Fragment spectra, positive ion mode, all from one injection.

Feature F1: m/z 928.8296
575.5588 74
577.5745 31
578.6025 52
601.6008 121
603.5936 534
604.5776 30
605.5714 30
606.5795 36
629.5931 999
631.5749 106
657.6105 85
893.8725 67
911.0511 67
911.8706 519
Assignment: Tentative composition C59H110NO6+. Likely class: Glycerolipids. Estimated probability 0.80. It comes off at 28.2 min.

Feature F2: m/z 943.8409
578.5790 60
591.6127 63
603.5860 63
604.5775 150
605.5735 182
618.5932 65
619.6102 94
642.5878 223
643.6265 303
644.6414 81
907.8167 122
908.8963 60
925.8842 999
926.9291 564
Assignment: Tentative composition C59H111N2O6+. Another ion of the same compound would help confirm this. Some main peaks are unassigned, so the spectrum may be mixed. It comes off at 28.2 min.

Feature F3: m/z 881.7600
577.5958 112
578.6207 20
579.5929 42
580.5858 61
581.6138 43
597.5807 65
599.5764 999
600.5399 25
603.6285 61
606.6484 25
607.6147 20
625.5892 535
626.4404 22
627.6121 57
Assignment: Likely formula C55H102O6 ([M+Na]+, ion C55H102NaO6+). Likely class: Glycerolipids. A better scan would help confirm this. Estimated probability 0.91. It comes off at 28.2 min.
Peaks:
  597.5807 = C38H77O4+
  625.5892 = C41H78NaO2+

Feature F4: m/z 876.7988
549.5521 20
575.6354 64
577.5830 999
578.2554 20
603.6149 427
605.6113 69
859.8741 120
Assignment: Tentative composition C55H106NO6+. It comes off at 28.3 min.

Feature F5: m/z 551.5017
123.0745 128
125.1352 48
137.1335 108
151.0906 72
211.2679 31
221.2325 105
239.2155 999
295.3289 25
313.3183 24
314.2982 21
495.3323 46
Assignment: Ion formula C35H67O4+; adduct and structure open. A better scan would help confirm this. It comes off at 28.3 min.

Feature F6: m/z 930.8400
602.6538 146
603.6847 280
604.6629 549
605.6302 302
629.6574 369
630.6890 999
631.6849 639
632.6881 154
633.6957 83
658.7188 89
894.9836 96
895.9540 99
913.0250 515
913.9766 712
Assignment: Tentative composition C59H110NO6+. The selected precursor is its M+2 isotope peak. It comes off at 28.3 min.

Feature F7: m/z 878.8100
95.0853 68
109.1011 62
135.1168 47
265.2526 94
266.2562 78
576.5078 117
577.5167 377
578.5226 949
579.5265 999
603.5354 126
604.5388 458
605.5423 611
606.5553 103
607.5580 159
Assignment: Tentative composition C55H106NO6+. The selected precursor is its M+2 isotope peak. It comes off at 28.3 min.

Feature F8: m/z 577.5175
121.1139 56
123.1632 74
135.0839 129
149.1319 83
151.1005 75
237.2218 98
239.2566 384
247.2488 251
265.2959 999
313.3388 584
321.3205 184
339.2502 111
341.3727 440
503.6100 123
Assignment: Tentative composition C37H69O4+. Some main peaks are unassigned, so the spectrum may be mixed. It comes off at 28.4 min.

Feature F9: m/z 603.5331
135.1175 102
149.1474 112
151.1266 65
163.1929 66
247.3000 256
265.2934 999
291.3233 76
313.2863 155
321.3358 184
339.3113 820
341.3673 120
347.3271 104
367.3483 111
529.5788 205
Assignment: Tentative composition C39H71O4+. Some main peaks are unassigned, so the spectrum may be mixed. It comes off at 28.4 min.

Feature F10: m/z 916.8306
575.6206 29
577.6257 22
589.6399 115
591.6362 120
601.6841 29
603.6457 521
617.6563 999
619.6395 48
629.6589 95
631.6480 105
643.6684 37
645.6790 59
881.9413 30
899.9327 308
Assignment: Tentative composition C58H110NO6+. A better scan would help confirm this. It comes off at 28.4 min.

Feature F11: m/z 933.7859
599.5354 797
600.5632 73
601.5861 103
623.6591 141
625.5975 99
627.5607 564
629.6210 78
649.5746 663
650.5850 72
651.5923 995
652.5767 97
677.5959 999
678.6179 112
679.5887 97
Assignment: Tentative composition C59H106NaO6+. Likely class: Glycerolipids. A better scan would help confirm this. Estimated probability 0.85. It comes off at 28.5 min.
Peaks:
  599.5354 = C38H72NaO3+
  679.5887 = C42H79O6+

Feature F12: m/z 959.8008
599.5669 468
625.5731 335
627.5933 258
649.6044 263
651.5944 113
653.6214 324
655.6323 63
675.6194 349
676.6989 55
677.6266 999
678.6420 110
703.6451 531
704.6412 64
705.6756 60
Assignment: Tentative composition C61H108NaO6+. Another ion of the same compound would help confirm this. It comes off at 28.5 min.

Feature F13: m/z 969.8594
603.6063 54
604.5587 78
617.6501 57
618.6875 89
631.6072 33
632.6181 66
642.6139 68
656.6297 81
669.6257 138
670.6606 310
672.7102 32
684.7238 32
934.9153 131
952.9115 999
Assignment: Tentative composition C61H113N2O6+. Another ion of the same compound would help confirm this. Some main peaks are unassigned, so the spectrum may be mixed. It comes off at 28.6 min.

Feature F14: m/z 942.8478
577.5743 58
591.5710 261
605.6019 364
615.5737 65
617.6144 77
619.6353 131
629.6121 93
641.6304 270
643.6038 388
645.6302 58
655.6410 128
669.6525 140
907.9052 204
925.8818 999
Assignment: Tentative composition C60H112NO6+. Likely class: Glycerolipids. Estimated probability 0.82. It comes off at 28.7 min.
Peaks:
  591.5710 = C39H75O3+
  605.6019 = C44H77+
  615.5737 = C41H75O3+
  643.6038 = C43H79O3+
  655.6410 = C45H83O2+
  669.6525 = C46H85O2+

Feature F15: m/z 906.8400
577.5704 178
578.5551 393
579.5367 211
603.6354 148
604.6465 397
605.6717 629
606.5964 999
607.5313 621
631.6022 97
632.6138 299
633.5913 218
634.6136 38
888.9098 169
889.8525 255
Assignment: Tentative composition C57H110NO6+. The selected precursor is its M+2 isotope peak. It comes off at 28.7 min.

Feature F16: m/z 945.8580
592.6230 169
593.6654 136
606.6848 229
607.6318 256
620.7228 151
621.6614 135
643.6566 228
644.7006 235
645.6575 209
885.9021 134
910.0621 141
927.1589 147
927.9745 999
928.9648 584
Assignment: Tentative composition C59H113N2O6+. Another ion of the same compound would help confirm this. It comes off at 28.8 min.

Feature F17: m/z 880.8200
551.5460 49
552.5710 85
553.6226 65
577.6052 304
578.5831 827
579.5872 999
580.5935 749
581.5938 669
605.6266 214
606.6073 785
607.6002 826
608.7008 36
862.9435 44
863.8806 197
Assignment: Tentative composition C55H108NO6+. The selected precursor is its M+2 isotope peak. It comes off at 28.8 min.

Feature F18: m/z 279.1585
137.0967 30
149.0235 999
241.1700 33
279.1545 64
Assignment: Likely formula C16H22O4 ([M+H]+, ion C16H23O4+). Likely class: Benzene and substituted derivatives. Estimated probability 0.77. It comes off at 28.8 min.
Ranked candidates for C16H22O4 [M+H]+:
  Dibutyl phthalate, CCCCOC(=O)c1ccccc1C(=O)OCCCC 0.27
  Octyl hydrogen phthalate, CCCCCCCCOC(=O)c1ccccc1C(=O)O 0.05
  Diisobutyl phthalate, CC(C)COC(=O)c1ccccc1C(=O)OCC(C)C 0.05
  other 0.63
Peaks:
  149.0235 = C8H5O3+ (C8H18O lost)

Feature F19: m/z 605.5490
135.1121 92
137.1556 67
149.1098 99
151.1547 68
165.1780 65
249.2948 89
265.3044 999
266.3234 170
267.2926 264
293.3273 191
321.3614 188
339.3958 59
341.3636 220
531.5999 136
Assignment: Tentative composition C39H73O4+. It comes off at 28.8 min.

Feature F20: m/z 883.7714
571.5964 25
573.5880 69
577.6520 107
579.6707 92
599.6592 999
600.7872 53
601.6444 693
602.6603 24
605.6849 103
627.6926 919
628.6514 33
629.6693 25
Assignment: Ion formula C55H104NaO6+; adduct and structure open. A better scan would help confirm this. It comes off at 28.8 min.

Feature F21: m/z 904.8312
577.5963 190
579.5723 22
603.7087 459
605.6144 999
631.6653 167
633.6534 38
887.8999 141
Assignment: Ion formula C57H110NO6+; adduct and structure open. A better scan would help confirm this. It comes off at 28.8 min.

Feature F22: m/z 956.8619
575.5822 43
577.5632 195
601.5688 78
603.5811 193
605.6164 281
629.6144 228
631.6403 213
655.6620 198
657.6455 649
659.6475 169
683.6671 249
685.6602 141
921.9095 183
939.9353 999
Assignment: Ion formula C61H114NO6+; adduct and structure open. A better scan would help confirm this. It comes off at 28.9 min.

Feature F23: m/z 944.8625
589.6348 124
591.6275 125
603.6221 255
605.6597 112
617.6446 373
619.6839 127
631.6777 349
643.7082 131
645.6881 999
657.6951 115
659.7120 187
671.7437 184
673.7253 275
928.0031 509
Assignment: Ion formula C60H114NO6+; adduct and structure open. It comes off at 29.1 min.

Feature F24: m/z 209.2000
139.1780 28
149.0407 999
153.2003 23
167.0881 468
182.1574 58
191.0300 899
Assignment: Likely siloxane background ion. A better scan would help confirm this. Estimated probability 0.90. It comes off at 29.2 min.

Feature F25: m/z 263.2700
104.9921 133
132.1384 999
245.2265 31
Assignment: Tentative composition C14H35N2O2+. Estimated probability 0.74. It comes off at 29.2 min.
Peaks:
  132.1384 = C7H18NO+ (C7H17NO lost)

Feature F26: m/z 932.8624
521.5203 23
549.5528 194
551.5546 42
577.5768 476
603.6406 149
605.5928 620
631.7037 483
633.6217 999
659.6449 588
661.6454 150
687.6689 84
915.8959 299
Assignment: Tentative composition C59H114NO6+. It comes off at 29.4 min.

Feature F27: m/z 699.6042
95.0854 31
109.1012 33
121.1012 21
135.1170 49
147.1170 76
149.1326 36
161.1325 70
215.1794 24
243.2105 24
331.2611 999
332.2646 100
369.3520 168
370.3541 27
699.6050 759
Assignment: Probably CE 20:2, C47H80O2, as [M+Na]+. Estimated probability 0.71. It comes off at 29.4 min.
Peaks:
  135.1170 = C10H15+
  147.1170 = C11H15+
  161.1325 = C12H17+
  331.2611 = C20H36NaO2+
  369.3520 = C27H45+
  699.6050 = C47H80NaO2+ precursor

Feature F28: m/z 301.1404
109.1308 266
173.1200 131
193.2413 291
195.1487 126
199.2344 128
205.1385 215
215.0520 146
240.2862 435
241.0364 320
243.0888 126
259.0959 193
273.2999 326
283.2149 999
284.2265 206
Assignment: Tentative composition C16H22NaO4+. A better scan would help confirm this. Some main peaks are unassigned, so the spectrum may be mixed. It comes off at 29.4 min.

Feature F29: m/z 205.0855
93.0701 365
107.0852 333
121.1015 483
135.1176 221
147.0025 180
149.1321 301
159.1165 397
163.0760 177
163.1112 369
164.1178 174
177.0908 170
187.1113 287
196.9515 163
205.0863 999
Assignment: Ion formula C12H13O3+; adduct and structure open. A better scan would help confirm this. It comes off at 29.4 min.

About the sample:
Sample origin: Homo sapiens
Mass spectrometer: LTQ Orbitrap Velos
Preparation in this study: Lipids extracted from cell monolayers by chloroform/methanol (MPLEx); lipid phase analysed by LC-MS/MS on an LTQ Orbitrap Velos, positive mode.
Sample metadata: time: 8 h; treatment: Ebola virus infection; material: hepatocarcinoma cell line cells; extract: chloroform/methanol lipid phase (MPLEx); method: lipidomics LC-MS/MS positive mode, LTQ Orbitrap Velos
Study: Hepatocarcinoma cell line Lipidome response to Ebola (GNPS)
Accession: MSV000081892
